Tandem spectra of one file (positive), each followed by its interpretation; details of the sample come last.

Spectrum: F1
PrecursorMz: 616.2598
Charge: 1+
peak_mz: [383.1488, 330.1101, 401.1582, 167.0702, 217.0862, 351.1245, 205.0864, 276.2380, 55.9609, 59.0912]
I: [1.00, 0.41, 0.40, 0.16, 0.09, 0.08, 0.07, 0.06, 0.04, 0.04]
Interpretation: Ion formula C28H42NO14+; adduct and structure open. This scan alone may not settle the call. Some main peaks are unassigned, so the spectrum may be mixed. Observed at 116 s.

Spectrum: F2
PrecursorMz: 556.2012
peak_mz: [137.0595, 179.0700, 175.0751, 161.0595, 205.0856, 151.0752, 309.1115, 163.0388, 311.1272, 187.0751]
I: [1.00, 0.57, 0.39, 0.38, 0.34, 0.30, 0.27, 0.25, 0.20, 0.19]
assignment: ["C8H9O2+", "C10H11O3+", "C11H11O2+", "C10H9O2+", "C12H13O3+", "C9H11O2+", null, "C9H7O3+", "C19H19O4+", "C12H11O2+"]
Interpretation: Tentative composition C25H34NO13+. Estimated probability 0.59. Observed at 246 s.

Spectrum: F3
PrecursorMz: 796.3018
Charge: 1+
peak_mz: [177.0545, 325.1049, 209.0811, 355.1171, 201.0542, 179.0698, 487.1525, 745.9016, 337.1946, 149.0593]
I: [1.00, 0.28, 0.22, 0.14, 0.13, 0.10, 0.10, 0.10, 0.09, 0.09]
assignment: ["C10H9O3+", null, "C11H13O4+", "C20H19O6+", "C12H9O3+", "C10H11O3+", "C14H31O18+", null, "C26H25+", "C9H9O2+"]
Interpretation: Likely formula C37H46O18 ([M+NH4]+, ion C37H50NO18+). Estimated probability 0.84. Observed at 264 s.

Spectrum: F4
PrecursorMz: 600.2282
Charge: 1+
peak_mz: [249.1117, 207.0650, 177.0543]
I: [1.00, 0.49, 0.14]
assignment: ["C14H17O4+", "C11H11O4+", "C10H9O3+"]
Interpretation: Likely formula C27H34O14 ([M+NH4]+, ion C27H38NO14+). Estimated probability 0.80. Observed at 270 s.

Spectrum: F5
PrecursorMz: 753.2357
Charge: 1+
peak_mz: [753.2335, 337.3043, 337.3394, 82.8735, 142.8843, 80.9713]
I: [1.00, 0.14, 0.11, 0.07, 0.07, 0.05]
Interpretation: Tentative composition C36H42NaO16+. This ion alone may not settle the call. Observed at 303 s.

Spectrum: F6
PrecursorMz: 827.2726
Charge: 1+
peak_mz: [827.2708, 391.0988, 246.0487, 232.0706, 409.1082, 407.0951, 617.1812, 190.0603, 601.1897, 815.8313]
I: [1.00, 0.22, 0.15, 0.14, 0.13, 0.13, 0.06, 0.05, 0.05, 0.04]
assignment: ["precursor", null, null, "C11H13NaO4+•", "C26H17O5+", "C17H20NaO10+", null, "C9H11NaO3+•", null, null]
Interpretation: Likely formula C39H48O18 ([M+Na]+, ion C39H48NaO18+). Likely class: Lignan glycosides. This scan alone may not settle the call. Estimated probability 0.89. Observed at 317 s.

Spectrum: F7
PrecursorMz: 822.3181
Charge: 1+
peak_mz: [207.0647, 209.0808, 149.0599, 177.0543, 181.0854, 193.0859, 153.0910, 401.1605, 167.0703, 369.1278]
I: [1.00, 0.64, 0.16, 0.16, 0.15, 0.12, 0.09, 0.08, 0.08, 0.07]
assignment: ["C11H11O4+", "C11H13O4+", "C9H9O2+", "C10H9O3+", "C10H13O3+", "C11H13O3+", "C9H13O2+", "C22H25O7+", "C9H11O3+", "C28H17O+"]
Interpretation: Tentative composition C39H52NO18+. This ion alone may not settle the call. Estimated probability 0.70. Observed at 318 s.

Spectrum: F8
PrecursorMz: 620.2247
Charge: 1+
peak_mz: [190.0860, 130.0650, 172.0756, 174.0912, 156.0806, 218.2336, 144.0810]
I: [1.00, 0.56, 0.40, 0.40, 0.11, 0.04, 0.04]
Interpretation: By mass alone: 156.0806 C11H10N+, 130.0650 C9H8N+. Commonly read as 130.0650 (indole methylene), though other structures fit. Observed at 350 s.

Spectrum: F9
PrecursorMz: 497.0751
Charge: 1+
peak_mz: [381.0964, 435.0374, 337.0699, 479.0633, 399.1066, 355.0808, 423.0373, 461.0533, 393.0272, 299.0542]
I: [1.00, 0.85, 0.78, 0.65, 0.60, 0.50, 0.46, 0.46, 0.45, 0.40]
assignment: [null, "C19H15O10S+ (loss of C2H6O2)", "C19H13O6+", "C21H19O11S+ (loss of H2O)", "C21H19O8+ (loss of H2O4S)", "C19H15O7+", "C18H15O10S+ (loss of C3H6O2)", "C21H17O10S+ (loss of 2 H2O)", "C17H13O9S+", null]
Interpretation: Likely formula C21H20O12S ([M+H]+, ion C21H21O12S+). Estimated probability 0.99. Observed at 352 s.

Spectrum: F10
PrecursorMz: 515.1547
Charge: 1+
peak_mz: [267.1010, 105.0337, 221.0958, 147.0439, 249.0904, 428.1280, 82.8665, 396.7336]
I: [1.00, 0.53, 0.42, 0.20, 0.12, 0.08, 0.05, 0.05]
assignment: ["C17H15O3+", "C7H5O+", "C16H13O+", "C9H7O2+", "C17H13O2+", null, null, null]
Interpretation: Ion formula C26H27O11+; adduct and structure open. This scan alone may not settle the call. Estimated probability 0.97. Observed at 368 s.

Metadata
Species: Cymbopogon citratus
Instrument: Orbitrap Fusion
Study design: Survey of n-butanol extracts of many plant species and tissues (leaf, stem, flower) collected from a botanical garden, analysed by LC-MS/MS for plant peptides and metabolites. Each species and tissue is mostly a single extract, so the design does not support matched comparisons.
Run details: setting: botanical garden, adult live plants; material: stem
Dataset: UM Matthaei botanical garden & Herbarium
